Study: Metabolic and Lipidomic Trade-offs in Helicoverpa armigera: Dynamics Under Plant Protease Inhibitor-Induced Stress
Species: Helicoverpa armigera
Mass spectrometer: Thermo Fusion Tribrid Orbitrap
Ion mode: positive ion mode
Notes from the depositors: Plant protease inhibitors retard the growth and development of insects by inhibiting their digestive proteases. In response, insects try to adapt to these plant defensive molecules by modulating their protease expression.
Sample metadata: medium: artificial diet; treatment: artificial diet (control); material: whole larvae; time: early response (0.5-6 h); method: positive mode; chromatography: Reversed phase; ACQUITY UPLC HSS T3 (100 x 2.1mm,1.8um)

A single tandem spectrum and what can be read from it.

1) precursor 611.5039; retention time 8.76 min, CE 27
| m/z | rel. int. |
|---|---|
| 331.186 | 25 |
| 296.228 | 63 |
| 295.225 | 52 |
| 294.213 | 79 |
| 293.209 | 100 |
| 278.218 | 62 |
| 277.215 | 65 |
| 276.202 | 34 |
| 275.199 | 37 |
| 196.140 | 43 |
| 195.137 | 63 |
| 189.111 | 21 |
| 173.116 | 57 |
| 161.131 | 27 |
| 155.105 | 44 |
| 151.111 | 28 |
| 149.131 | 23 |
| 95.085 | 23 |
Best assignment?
Ion C36H68NO6+, likely [M+NH4]+ of C36H64O6; structure open. What was isolated is the M+1 isotope of that ion. Confidence 0.89.
